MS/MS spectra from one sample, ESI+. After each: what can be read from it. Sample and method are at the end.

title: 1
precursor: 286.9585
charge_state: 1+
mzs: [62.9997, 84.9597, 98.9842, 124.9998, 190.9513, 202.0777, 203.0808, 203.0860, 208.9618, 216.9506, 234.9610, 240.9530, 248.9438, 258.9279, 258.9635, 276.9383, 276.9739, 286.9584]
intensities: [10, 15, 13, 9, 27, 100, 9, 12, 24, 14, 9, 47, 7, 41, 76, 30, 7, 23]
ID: Reads as inorganic or metal-containing ion. Elutes at 0.7 min.

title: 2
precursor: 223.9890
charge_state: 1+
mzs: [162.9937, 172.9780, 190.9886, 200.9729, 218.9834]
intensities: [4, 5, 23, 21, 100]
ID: Reads as metal adduct ion. Elutes at 0.7 min.

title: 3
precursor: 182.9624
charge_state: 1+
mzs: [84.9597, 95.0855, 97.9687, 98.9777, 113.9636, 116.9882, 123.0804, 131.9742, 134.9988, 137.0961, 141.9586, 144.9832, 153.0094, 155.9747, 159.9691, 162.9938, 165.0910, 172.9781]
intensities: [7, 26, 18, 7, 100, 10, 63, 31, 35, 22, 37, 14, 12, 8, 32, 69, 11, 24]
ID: Reads as inorganic or metal-containing ion. A better scan would help confirm this. Elutes at 0.7 min.

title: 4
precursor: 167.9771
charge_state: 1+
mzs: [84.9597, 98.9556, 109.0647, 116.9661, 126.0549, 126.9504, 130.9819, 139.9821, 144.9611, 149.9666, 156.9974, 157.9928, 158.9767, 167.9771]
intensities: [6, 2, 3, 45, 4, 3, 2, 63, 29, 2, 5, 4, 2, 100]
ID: Losses from the precursor: CO to 139.9821. Elutes at 0.2 min.

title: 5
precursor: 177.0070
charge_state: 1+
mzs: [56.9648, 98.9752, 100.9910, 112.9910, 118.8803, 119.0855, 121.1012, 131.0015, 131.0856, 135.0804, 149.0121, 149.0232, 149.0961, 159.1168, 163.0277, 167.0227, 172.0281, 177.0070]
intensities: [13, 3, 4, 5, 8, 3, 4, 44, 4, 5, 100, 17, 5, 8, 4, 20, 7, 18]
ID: Probably not a sample metabolite as such: calcium adduct ion, CaC4H9O5+. Elutes at 0.8 min.

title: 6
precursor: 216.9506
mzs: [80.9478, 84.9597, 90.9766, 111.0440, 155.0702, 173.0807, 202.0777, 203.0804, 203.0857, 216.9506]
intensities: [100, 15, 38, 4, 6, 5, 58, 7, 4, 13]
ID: Reads as inorganic or metal-containing ion. Elutes at 0.7 min.

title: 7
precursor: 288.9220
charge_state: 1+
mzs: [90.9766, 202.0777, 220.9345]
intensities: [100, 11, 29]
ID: Reads as inorganic or metal-containing ion. Elutes at 0.7 min.

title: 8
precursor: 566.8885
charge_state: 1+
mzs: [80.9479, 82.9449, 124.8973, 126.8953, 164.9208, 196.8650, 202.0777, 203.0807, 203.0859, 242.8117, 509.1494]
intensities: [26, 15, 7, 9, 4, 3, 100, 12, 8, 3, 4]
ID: Reads as inorganic or metal-containing ion. A better scan would help confirm this. Elutes at 0.8 min.

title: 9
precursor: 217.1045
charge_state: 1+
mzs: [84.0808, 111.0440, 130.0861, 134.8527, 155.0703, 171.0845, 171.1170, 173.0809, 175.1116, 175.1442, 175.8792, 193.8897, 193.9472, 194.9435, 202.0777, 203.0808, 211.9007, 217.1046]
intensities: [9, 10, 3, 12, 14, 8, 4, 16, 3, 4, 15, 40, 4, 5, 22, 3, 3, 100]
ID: Fragments with one fitting formula: 173.0809 C8H13O4+, 171.1170 C13H15+, 84.0808 C5H10N+. Elutes at 0.8 min.

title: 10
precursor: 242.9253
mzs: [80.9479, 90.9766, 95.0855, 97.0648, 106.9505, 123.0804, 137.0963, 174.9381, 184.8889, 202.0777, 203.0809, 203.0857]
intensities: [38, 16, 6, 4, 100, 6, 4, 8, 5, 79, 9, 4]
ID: Unknown. Elutes at 0.7 min.

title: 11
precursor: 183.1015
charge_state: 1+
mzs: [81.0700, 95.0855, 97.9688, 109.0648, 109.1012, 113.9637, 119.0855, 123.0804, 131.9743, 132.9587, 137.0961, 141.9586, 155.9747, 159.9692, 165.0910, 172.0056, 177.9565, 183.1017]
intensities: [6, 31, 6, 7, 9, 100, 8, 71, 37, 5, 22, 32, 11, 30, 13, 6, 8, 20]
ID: Composition C10H15O3+; not identified further. Another ion of the same compound would help confirm this. Much of the strong signal is not assigned to this ion. Elutes at 0.1 min.

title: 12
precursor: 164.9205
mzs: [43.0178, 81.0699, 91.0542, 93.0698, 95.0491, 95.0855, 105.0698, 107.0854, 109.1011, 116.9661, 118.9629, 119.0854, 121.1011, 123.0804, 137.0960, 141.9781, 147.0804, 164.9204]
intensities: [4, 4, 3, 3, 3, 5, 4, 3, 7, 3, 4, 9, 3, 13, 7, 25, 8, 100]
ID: Unassigned. Elutes at 0.8 min.

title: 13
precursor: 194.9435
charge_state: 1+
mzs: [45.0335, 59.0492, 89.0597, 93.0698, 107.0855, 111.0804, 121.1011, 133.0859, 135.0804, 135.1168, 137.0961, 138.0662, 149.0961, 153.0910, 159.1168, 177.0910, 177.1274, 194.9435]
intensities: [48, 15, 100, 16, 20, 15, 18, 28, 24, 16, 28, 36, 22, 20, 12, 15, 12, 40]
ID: Unassigned. Elutes at 0.6 min.

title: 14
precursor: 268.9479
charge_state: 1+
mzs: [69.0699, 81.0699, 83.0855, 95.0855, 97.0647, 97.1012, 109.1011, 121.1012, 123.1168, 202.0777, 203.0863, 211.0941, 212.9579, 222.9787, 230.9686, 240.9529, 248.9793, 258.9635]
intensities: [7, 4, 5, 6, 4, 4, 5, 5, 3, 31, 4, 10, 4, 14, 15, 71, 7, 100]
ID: Reads as inorganic or metal-containing ion. Elutes at 0.7 min.

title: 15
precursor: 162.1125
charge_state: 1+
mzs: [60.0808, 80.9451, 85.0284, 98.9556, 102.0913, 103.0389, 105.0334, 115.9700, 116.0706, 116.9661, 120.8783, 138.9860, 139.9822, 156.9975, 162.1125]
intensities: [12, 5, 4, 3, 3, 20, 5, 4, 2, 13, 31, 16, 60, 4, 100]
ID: Composition C7H16NO3+; not identified further. Elutes at 0.8 min.

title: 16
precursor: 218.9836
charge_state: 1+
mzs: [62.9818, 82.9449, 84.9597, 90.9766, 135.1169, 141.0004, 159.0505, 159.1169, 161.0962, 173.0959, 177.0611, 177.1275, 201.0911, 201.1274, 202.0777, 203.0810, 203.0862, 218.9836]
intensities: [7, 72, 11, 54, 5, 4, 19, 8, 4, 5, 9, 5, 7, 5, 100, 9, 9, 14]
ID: No annotation. Elutes at 0.7 min.

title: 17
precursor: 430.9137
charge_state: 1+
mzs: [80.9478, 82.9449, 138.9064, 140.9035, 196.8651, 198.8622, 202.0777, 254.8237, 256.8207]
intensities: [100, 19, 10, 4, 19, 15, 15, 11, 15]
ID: Reads as inorganic or metal-containing ion. Elutes at 0.7 min.

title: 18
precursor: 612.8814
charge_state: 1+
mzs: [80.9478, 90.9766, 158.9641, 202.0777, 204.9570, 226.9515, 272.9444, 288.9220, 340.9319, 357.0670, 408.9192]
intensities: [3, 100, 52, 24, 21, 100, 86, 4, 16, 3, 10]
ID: Reads as inorganic or metal-containing ion. Elutes at 0.7 min.

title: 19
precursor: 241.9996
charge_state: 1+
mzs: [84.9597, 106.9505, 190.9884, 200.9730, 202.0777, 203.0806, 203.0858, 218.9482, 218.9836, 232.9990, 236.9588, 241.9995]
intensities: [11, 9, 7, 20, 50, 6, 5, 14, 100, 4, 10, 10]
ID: Reads as inorganic or metal-containing ion. Elutes at 0.7 min.

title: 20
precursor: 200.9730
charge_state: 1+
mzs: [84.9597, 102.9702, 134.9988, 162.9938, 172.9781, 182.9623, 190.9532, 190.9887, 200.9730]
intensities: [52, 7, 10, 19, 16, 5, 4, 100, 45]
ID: Probably not a sample metabolite as such: calcium adduct ion, CaC8H3NO3+. Elutes at 0.7 min.

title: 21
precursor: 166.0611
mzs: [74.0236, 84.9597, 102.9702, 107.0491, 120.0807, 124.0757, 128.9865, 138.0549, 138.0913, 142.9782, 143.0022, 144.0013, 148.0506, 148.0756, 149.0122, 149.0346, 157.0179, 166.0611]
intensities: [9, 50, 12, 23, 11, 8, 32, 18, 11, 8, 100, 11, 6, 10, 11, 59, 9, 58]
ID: Tentative composition C7H8N3O2+. Elutes at 0.8 min.

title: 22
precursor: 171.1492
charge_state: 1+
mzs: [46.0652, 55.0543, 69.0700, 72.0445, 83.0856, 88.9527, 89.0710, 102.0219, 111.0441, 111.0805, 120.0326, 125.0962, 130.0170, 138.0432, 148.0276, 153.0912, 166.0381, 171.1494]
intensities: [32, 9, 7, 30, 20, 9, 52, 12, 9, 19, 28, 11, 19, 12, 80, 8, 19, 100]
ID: Composition C9H19N2O+; not identified further. A better scan would help confirm this. Elutes at 0.6 min.

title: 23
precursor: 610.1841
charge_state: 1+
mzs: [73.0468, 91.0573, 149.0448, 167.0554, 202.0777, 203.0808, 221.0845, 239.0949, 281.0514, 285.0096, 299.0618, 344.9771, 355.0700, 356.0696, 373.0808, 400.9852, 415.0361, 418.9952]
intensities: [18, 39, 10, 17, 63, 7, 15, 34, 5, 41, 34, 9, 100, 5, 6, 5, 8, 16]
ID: Reads as siloxane background ion. Elutes at 0.2 min.

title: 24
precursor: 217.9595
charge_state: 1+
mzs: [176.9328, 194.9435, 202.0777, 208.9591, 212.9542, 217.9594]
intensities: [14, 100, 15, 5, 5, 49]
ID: Probably not a sample metabolite as such: salt cluster ion, C4H7NO3NaK2+. Elutes at 0.3 min.

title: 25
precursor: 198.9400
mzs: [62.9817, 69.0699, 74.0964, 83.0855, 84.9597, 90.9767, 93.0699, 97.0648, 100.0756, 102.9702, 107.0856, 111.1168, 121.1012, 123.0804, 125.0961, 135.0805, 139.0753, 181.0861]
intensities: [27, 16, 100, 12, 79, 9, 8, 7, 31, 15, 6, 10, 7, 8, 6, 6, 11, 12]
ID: Reads as inorganic or metal-containing ion. A better scan would help confirm this. Elutes at 0.7 min.

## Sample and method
Mass spectrometer: Orbitrap Exploris 120
Method: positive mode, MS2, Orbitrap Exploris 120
Run type: blank
Study: DOM Interlab LCMS Study - Lab 19
